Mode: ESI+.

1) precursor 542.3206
86.097   61 C5H12N+
104.108   133 C5H14NO+
125.000   120 C2H6O4P+
130.108   53
140.076   45
146.984   69 C4H4O4P+
151.153   50
161.133   61 C12H17+
162.113   87 C7H16NO3+
165.091   89 C10H13O2+
166.097   42
184.029   46
184.074   1000 C5H15NO4P+
185.074   41
242.126   43
481.232   53
524.311   43 C28H47NO6P+ (H2O lost)
525.288   76
ID: Likely formula C28H48NO7P ([M+H]+, ion C28H49NO7P+). Confidence 0.78. Retention 189 s.

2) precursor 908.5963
104.107   362 C5H14NO+
146.982   44 C2H5NaO4P+
184.074   407
339.265   47
357.280   142
457.234   495
458.238   102
516.305   1000 C24H48NNaO7P+
517.306   308
518.318   117
520.339   392
ID: Best ion formula, uncertain: C48H88NNaO11P+. Another ion of the same compound would help confirm this. Confidence 0.72. Retention 200 s.

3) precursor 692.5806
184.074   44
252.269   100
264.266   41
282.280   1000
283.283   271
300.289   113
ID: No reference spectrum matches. Tentative formulas, best first: C42H78NO6+ 0.42. Retention 206 s.

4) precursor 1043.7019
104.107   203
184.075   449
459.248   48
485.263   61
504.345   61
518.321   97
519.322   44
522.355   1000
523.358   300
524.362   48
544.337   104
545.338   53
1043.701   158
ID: Ion formula C52H105N2O14P2+; adduct and structure open. Some main peaks are unassigned, so the spectrum may be mixed. Retention 223 s.

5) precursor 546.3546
104.107   160 C5H14NO+
125.000   47 C2H6O4P+
146.982   146
184.074   1000 C5H15NO4P+
185.077   72
339.290   140 C21H39O3+
485.263   181
486.264   61
544.334   50
546.355   51 precursor
ID: Probably LPC 20:3, C28H52NO7P, as [M+H]+. Confidence 0.70. Retention 219 s.

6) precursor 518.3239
86.099   41
104.107   92 C5H14NO+
124.998   107
146.982   81
184.074   1000 C5H15NO4P+
185.075   68
252.269   43 C17H34N+
264.269   127 C18H34N+
311.260   47 C19H35O3+
457.231   76
ID: Tentatively the lipid LPC 18:3 (C26H48NO7P, [M+H]+). Confidence 0.67. Retention 187 s.

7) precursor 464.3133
79.054   59 C6H7+
81.055   51
94.070   54
95.087   56 C7H11+
109.103   56 C8H13+
135.983   74
136.075   54 C8H10NO+
137.058   54
137.133   51 C10H17+
149.096   70 C10H13O+
149.128   53
182.082   56 C9H12NO3+
185.097   60 C13H13O+
191.112   51
205.131   53
211.117   77
231.765   51
236.048   53
247.218   54
292.299   1000 C20H38N+
293.303   133
310.278   110
310.310   335 C20H40NO+
311.309   87
327.289   156 C20H39O3+
390.274   170
413.345   60
446.295   73
ID: Probably LPE O-18:2, C23H46NO6P, as [M+H]+. Confidence 0.78. Retention 231 s.

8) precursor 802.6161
147.119   53 C11H15+
184.073   73
193.125   45
309.257   93 C23H33+
321.261   57 C24H33+
337.253   53 C24H33O+
339.270   60 C24H35O+
355.264   283 C24H35O2+
356.267   72
357.208   50 C22H29O4+
357.280   946 C24H37O2+
358.228   47
358.282   244
359.287   57
373.274   405 C24H37O3+
374.275   73
375.287   69
391.284   335 C24H39O4+
392.287   69
407.280   57 C24H39O5+
410.266   60
410.326   153 C24H44NO4+
411.253   131 C26H35O4+
412.257   74
413.265   1000
414.268   180
415.280   126
431.271   51 C33H35+
ID: Ion formula C48H84NO8+; adduct and structure open. Another ion of the same compound would help confirm this. Confidence 0.98. Retention 189 s.

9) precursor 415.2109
91.053   94 C7H7+
103.056   53 C8H7+
105.071   40 C8H9+
107.086   180 C8H11+
109.099   41
119.086   1000 C9H11+
120.090   142
121.101   75 C9H13+
133.101   63 C10H13+
135.081   100 C9H11O+
135.118   63 C10H15+
147.120   47
149.133   48 C11H17+
159.116   47 C12H15+
161.133   45 C12H17+
175.148   43 C13H19+
185.133   40 C14H17+
189.164   68 C14H21+
199.151   75
203.180   41 C15H23+
213.166   70 C16H21+
355.266   43
413.266   249
ID: Best ion formula, uncertain: C24H31O6+. Confidence 0.88. Retention 185 s.

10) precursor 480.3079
86.096   83 C5H12N+
93.063   66
95.087   76 C7H11+
98.984   110 H4O4P+
104.107   368 C5H14NO+
109.086   87
123.117   94 C9H15+
125.000   197 C2H6O4P+
137.098   75 C9H13O+
149.103   101
165.091   265 C10H13O2+
169.083   68
173.097   78 C12H13O+
177.098   83
179.174   68
181.027   249 C5H10O5P+
184.074   1000 C5H15NO4P+
185.064   117
203.108   128 C13H15O2+
203.140   82
205.125   114
219.146   73
240.065   85
240.098   110 C8H19NO5P+
306.270   108
308.298   73
339.288   444 C21H39O3+
340.290   142
ID: Best ion formula, uncertain: C23H47NO7P+. Likely class: Glycerophospholipids. Confidence 0.73. Retention 234 s.

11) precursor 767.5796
135.117   70 C10H15+
145.101   92 C11H13+
195.144   55
199.152   63
215.181   142 C16H23+
227.183   61
254.248   102
261.182   55
309.258   600 C23H33+
310.259   176
319.245   64 C24H31+
327.268   80 C23H35O+
337.253   235 C24H33O+
338.256   89
339.268   80 C24H35O+
340.269   65
355.264   1000 C24H35O2+
356.267   217
357.216   71
357.278   587 C24H37O2+
358.281   237
359.284   67
373.273   900 C24H37O3+
374.277   217
375.280   66
377.230   80
391.283   321 C24H39O4+
392.289   139
ID: Tentatively CC(CCC(=O)OC1CCC2(C)C(C1)CC(O)C1C2CCC2(C)C(C(C)CCC(=O)O)CCC12)C1CCC2C3C(O)CC4CC(O)CCC4(C)C3CCC12C or a related isomer (C48H78O7, [M+H]+). Likely class: Steroids and steroid derivatives. Confidence 0.52. Retention 176 s.
Chance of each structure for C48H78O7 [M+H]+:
CC(CCC(=O)OC1CCC2(C)C(CCC3C2CC(O)C2(C)C(C(C)CCC(=O)O)CCC32)C1)C1CCC2C3CCC4CC(O)CCC4(C)C3CC(O)C12C: 0.10
CC(CCC(=O)OC1CCC2(C)C(C1)CC(O)C1C2CCC2(C)C(C(C)CCC(=O)O)CCC12)C1CCC2C3C(O)CC4CC(O)CCC4(C)C3CCC12C: 0.10
CC(CCC(=O)O)C1CCC2C3C(O)CC4CC(OC(=O)CCC(C)C5CCC6C7CCC8CC(O)CCC8(C)C7CC(O)C56C)CCC4(C)C3CCC12C: 0.04
CC(CCC(=O)OC1CCC2(C)C(CCC3C2CC(O)C2(C)C(C(C)CCC(=O)O)CCC32)C1)C1CCC2C3C(O)CC4CC(O)CCC4(C)C3CCC12C: 0.03
something else: 0.73

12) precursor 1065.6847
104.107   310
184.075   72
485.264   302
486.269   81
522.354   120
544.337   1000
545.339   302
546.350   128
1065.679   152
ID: Ion formula C52H104N2NaO14P2+; adduct and structure open. Some main peaks are unassigned, so the spectrum may be mixed. Retention 225 s.

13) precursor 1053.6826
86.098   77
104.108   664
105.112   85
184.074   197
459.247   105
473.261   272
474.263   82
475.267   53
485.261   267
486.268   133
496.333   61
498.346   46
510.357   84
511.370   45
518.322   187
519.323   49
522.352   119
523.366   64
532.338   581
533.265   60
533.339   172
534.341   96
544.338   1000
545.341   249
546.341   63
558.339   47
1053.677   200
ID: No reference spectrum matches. Formula: undetermined. Small ions: 104.108 C5H14NO+, 86.098 C5H12N+. Often a marker: 104.108 (choline); isomers are possible. Retention 230 s.

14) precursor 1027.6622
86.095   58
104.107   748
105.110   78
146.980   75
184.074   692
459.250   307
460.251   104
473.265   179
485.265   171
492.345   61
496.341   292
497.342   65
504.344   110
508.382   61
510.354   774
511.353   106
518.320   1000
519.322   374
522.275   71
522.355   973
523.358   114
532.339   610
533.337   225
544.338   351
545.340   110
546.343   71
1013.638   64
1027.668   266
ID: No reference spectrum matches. Formula: undetermined. Small ions: 104.107 C5H14NO+, 86.095 C5H12N+. Often a marker: 104.107 (choline); isomers are possible. Retention 231 s.

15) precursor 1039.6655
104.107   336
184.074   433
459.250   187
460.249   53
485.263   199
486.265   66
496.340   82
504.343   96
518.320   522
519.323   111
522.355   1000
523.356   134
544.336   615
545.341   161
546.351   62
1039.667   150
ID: Best ion formula, uncertain: C52H101N2O14P2+. Another ion of the same compound would help confirm this. Retention 224 s.

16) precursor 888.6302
104.107   112 C5H14NO+
184.075   860
185.077   53
478.328   53
496.339   1000 C24H51NO7P+
497.342   241
498.345   49
ID: Likely formula C48H90NO11P ([M+H]+, ion C48H91NO11P+). Confidence 0.75. Retention 208 s.
Chance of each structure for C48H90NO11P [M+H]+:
CCCCCCCCCCCCCCCCCCCC(=O)OCC(COP(=O)([O-])OCC[N+](C)(C)C)OC(=O)CCCCCCC1C(O)CC(=O)C1C=CC(O)CCCCC: 0.04
CCCCCCCCCCCCCCCCCCCC(=O)OC(COC(=O)CCCCCCC1C(O)CC(=O)C1C=CC(O)CCCCC)COP(=O)([O-])OCC[N+](C)(C)C: 0.04
CCCCCCCCCCCCCCCC(=O)OCC(COP(=O)([O-])OCC[N+](C)(C)C)OC(=O)CCCCCCCCCCC1C(=O)CC(O)C1C=CC(O)CCCCC (in silico): 0.03
something else: 0.89

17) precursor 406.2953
131.085   129 C10H11+
133.102   211 C10H13+
145.102   596 C11H13+
147.117   616 C11H15+
149.132   206 C11H17+
157.103   157
159.118   311 C12H15+
161.133   198 C12H17+
165.128   119 C11H17O+
175.150   150 C13H19+
197.131   137 C15H17+
199.148   261 C15H19+
201.166   185 C15H21+
213.166   326 C16H21+
215.181   193 C16H23+
229.158   154 C16H21O+
307.241   212 C23H31+ (CH9NO4 lost)
309.258   576 C23H33+ (CH7NO4 lost)
319.244   123
325.252   1000 C23H33O+ (CH7NO3 lost)
326.258   199
337.252   225
353.247   300 C24H33O2+ (2 H2O + NH3 lost)
355.262   838
356.267   212
371.257   410 C24H35O3+ (H2O + NH3 lost)
372.257   144 C23H34NO3+ (CH6O lost)
373.273   247
ID: Likely formula C24H36O4 ([M+NH4]+, ion C24H40NO4+). Confidence 0.86. Retention 182 s.
Chance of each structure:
3,12-Diketocholanic acid, CC(CCC(=O)O)C1CCC2C3CCC4CC(=O)CCC4(C)C3CC(=O)C12C as [M+NH4]+: 0.49
CC(CCC(N)=O)C1CCC2C3C(O)CC4CC(O)CCC4(C)C3CC(=O)C12C as [M+H]+: 0.04
7,12-Dioxo-5beta-cholan-24-oic acid, CC(CCC(=O)O)C1CCC2C3C(=O)CC4CCCCC4(C)C3CC(=O)C12C as [M+NH4]+: 0.03
something else: 0.44

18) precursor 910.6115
104.107   111 C5H14NO+
146.982   151 C2H5NaO4P+
184.074   226
313.274   101 C19H37O3+
457.230   90
459.249   415
460.253   131
516.305   222 C24H48NNaO7P+
517.307   72
518.320   1000 C24H50NNaO7P+
519.325   267
520.339   499
521.343   96
ID: Best ion formula, uncertain: C48H90NNaO11P+. Another ion of the same compound would help confirm this. Confidence 0.73. Retention 205 s.

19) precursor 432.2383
83.040   87
91.056   200
92.055   101
96.086   75
105.070   99 C8H9+
107.086   532 C8H11+
108.091   162
109.100   174
119.086   1000 C9H11+
120.089   142
121.105   85
123.120   118
135.080   762 C9H11O+
137.099   94
147.116   130 C11H15+
149.090   99
159.122   79
161.134   193 C12H17+
199.150   101 C15H19+
209.145   73
215.180   147 C16H23+
227.175   75
229.199   77
271.212   108
275.209   91
413.238   126
415.279   121
415.321   89
ID: Best ion formula, uncertain: C24H34NO6+. Confidence 0.80. Retention 187 s.

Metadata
Source: Mus musculus
Acquired on: impact
Genotype: ApoE knockout
Material: feces
Dataset: ApoE-Knockout Mice Hypoxia Antibiotics
